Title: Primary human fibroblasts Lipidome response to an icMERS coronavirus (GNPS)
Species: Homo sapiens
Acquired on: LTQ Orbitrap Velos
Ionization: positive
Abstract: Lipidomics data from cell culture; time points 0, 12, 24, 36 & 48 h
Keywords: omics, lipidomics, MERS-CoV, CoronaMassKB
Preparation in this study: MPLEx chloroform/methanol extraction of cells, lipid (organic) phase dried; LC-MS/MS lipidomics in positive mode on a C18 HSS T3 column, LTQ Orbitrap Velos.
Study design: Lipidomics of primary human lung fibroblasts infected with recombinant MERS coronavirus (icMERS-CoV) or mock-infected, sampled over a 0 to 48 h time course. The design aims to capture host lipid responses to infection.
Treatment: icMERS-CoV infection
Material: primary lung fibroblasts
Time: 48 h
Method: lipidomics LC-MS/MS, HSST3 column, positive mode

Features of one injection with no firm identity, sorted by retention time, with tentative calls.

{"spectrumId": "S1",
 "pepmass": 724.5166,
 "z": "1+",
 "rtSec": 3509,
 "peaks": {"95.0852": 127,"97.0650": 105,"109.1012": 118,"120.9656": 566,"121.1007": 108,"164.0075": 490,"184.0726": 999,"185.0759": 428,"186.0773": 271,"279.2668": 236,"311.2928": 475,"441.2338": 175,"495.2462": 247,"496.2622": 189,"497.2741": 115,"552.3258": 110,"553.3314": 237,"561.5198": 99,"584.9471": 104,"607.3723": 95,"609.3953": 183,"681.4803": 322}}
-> Small ions: 121.1007 C9H13+, 109.1012 C8H13+, 95.0852 C7H11+.

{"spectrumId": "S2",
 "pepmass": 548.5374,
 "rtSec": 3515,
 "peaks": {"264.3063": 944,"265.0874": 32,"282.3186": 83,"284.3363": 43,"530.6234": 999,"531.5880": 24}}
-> Ion formula C36H70NO2+; adduct and structure open. This scan alone may not settle the call. Some main peaks are unassigned, so the spectrum may be mixed.

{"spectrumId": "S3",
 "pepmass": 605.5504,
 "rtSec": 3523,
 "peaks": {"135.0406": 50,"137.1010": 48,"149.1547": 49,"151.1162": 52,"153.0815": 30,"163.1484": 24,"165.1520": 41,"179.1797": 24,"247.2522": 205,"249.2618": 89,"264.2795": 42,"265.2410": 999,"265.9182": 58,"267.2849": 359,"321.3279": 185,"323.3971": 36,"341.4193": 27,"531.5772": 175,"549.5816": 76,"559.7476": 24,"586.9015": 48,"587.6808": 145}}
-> Ion formula C39H73O4+; adduct and structure open. This scan alone may not settle the call.

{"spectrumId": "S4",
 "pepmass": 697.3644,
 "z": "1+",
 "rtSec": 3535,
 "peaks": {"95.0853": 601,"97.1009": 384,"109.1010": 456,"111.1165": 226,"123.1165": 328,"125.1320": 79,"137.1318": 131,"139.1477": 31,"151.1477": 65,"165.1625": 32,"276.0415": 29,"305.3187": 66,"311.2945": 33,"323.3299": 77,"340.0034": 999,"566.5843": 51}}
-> Small ions: 151.1477 C11H19+, 137.1318 C10H17+, 125.1320 C9H17+, 123.1165 C9H15+, 111.1165 C8H15+, 109.1010 C8H13+, 97.1009 C7H13+, 95.0853 C7H11+.

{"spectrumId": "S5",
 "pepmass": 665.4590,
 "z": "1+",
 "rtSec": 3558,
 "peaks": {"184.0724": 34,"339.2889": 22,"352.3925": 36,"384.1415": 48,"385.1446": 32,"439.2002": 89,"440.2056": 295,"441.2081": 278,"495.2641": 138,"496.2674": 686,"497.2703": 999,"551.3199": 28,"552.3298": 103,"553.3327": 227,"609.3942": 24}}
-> Ion formula C42H64O4P+; adduct and structure open. The selected precursor is its M+2 isotope peak.

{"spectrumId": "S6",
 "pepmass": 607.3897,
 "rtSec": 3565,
 "peaks": {"93.0696": [109, "C7H9+"],"95.0854": [761, "C7H11+"],"96.0886": 186,"97.1010": [407, "C7H13+"],"98.1043": 122,"107.0854": [100, "C8H11+"],"109.1010": [514, "C8H13+"],"110.1043": 131,"111.1166": [199, "C8H15+"],"121.1009": [319, "C9H13+"],"122.1042": 101,"123.1165": [217, "C9H15+"],"124.1201": 85,"135.1164": [266, "C10H15+"],"137.1319": [101, "C10H17+"],"149.1320": [116, "C11H17+"],"265.2519": [110, "C18H33O+"],"266.2555": 132,"439.2022": [337, "C26H32O4P+"],"495.2642": [999, "C30H40O4P+"],"551.3269": [501, "C34H48O4P+"],"607.3894": [87, "precursor"]}}
-> Likely formula C38H55O4P ([M+H]+, ion C38H56O4P+).
Candidates for C38H55O4P [M+H]+, with the chance of each: CC(C)(C)c1ccc(OP(=O)(Oc2ccc(C(C)(C)C)cc2C(C)(C)C)Oc2ccc(C(C)(C)C)cc2C(C)(C)C)cc1 (in silico), p=0.15; (2-tert-butylphenyl) bis(2,4-ditert-butylphenyl) phosphate, CC(C)(C)c1ccc(OP(=O)(Oc2ccccc2C(C)(C)C)Oc2ccc(C(C)(C)C)cc2C(C)(C)C)c(C(C)(C)C)c1, p=0.06; not listed, p=0.79

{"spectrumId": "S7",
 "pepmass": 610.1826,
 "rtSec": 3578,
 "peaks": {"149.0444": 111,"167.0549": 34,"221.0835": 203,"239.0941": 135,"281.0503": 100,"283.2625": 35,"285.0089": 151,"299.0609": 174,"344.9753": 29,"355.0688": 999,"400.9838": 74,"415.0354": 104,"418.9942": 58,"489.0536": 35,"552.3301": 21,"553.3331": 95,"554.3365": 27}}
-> Likely siloxane background ion.

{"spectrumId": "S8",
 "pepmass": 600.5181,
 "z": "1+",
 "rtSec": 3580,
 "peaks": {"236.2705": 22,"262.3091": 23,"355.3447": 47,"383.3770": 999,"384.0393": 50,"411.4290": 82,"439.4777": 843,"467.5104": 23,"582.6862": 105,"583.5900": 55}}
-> Ion formula C35H70NO6+; adduct and structure open. Likely class: Glycerolipids. This scan alone may not settle the call.

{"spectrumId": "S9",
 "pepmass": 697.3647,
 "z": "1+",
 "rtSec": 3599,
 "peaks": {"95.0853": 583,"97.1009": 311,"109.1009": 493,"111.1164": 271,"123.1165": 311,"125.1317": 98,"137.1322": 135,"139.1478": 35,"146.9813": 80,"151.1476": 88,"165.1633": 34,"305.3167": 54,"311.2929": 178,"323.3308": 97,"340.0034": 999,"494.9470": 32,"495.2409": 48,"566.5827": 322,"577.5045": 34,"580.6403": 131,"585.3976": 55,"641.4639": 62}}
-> Small ions: 151.1476 C11H19+, 137.1322 C10H17+, 125.1317 C9H17+, 123.1165 C9H15+, 111.1164 C8H15+, 109.1009 C8H13+, 97.1009 C7H13+, 95.0853 C7H11+.

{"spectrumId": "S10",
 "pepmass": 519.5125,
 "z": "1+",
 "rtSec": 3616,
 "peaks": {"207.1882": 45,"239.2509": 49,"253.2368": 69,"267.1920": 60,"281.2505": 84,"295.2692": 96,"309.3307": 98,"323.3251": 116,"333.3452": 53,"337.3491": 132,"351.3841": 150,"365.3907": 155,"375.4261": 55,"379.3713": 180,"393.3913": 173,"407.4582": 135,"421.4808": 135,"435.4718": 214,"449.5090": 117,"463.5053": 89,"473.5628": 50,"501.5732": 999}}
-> Best ion formula, uncertain: C35H67O2+. This scan alone may not settle the call. Some main peaks are unassigned, so the spectrum may be mixed.

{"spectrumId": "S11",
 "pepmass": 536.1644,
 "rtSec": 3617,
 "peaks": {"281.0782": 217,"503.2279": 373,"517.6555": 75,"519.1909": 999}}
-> Likely siloxane background ion. This scan alone may not settle the call.

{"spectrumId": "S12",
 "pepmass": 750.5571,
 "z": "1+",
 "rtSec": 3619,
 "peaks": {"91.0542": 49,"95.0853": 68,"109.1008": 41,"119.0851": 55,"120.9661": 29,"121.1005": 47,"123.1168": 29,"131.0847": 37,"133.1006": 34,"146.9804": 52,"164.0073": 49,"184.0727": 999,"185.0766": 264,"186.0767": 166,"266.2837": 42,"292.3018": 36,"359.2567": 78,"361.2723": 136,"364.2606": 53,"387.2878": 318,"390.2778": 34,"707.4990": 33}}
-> Small ions: 119.0851 C9H11+, 95.0853 C7H11+.

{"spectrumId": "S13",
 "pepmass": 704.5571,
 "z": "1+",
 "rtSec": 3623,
 "peaks": {"184.0752": 22,"313.3113": [180, "C20H41O2+"],"364.3355": 45,"392.3519": [999, "C25H46NO2+"],"393.0764": 45,"563.6031": 28,"686.6894": 147}}
-> [M+H]+ of PE O-34:1, C39H78NO7P. This scan alone may not settle the call.

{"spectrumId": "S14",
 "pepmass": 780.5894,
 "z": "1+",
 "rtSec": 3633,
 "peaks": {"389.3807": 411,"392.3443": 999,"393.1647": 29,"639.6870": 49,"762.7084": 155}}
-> Best ion formula, uncertain: C45H83NO7P+. This scan alone may not settle the call.

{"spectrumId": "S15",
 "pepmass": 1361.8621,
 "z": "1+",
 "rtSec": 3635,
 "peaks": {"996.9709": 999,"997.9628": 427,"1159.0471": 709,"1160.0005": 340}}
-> [M+Na]+ of C68H126N2O23; a weak lead is CCCCCCCCCCCCCC=CC(O)C(COC1OC(CO)C(OC2OC(CO)C(OC3OC(CO)C(O)C(O)C3NC(C)=O)C(OC3OC(CO)C(O)C(O)C3O)C2O)C(O)C1O)NC(=O)CCCCCCCCCCCCCCCCCCCCCCC or something close to it. This scan alone may not settle the call.

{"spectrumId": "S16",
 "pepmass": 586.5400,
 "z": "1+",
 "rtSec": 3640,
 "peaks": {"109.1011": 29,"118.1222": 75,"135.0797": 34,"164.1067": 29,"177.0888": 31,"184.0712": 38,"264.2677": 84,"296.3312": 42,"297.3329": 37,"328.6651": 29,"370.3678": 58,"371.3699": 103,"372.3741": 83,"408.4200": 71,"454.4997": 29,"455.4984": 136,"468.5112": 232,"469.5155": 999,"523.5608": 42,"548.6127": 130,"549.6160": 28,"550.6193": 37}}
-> Best ion formula, uncertain: C35H72NO5+. This scan alone may not settle the call.

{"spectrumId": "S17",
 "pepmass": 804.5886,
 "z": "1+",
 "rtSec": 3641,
 "peaks": {"183.9907": 31,"385.3285": [285, "C23H45O4+"],"420.3599": 999,"421.3336": 22,"663.7720": 23,"761.7002": 66,"786.7008": 169}}
-> Ion formula C47H83NO7P+; adduct and structure open. Likely class: Glycerophospholipids. This scan alone may not settle the call.

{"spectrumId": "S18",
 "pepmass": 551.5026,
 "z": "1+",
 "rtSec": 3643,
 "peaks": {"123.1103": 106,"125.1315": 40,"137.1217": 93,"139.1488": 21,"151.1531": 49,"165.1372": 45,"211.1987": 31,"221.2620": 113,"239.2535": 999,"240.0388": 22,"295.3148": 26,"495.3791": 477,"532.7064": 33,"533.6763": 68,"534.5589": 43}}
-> Ion formula C35H67O4+; adduct and structure open. This scan alone may not settle the call.

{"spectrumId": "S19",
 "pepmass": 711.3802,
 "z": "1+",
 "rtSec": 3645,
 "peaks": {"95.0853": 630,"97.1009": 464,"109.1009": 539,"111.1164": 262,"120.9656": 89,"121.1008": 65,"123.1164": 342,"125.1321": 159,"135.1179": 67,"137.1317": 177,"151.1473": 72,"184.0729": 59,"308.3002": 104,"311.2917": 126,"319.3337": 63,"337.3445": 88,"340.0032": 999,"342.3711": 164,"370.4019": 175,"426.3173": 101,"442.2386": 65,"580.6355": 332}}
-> Small ions: 151.1473 C11H19+, 137.1317 C10H17+, 125.1321 C9H17+, 123.1164 C9H15+, 121.1008 C9H13+, 111.1164 C8H15+, 109.1009 C8H13+, 97.1009 C7H13+, 95.0853 C7H11+.

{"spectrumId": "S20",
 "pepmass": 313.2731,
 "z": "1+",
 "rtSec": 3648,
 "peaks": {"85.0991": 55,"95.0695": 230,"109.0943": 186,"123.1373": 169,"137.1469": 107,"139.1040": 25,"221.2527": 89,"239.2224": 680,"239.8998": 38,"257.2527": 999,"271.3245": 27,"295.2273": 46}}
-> Best ion formula, uncertain: C19H37O3+. This scan alone may not settle the call. Some main peaks are unassigned, so the spectrum may be mixed.

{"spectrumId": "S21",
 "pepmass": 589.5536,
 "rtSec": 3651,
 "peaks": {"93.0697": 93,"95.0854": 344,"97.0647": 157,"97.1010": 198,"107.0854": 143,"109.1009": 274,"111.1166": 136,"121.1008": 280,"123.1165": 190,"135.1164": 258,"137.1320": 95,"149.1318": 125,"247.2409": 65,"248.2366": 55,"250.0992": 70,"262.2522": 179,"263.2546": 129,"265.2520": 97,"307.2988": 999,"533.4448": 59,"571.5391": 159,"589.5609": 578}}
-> Candidate ion formulas, none certain: C39H73O3+ (score 0.90, explains 88%). If C39H73O3+: fragments: 571.5391 C39H71O2+, 307.2988 C21H39O+, 265.2520 C18H33O+, 247.2409 C18H31+, 149.1318 C11H17+, 137.1320 C10H17+, 135.1164 C10H15+, 123.1165 C9H15+, 121.1008 C9H13+, 111.1166 C8H15+, 109.1009 C8H13+, 107.0854 C8H11+, 97.1010 C7H13+, 97.0647 C6H9O+, 95.0854 C7H11+, 93.0697 C7H9+.

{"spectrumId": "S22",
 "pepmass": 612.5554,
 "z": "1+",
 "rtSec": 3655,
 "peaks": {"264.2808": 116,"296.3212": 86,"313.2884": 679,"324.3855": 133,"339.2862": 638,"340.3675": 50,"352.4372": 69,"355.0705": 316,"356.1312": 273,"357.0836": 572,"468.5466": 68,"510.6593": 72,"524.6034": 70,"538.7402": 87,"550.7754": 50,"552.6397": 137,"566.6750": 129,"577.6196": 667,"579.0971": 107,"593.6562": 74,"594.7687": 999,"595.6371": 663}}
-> Best ion formula, uncertain: C37H74NO5+. Some main peaks are unassigned, so the spectrum may be mixed.
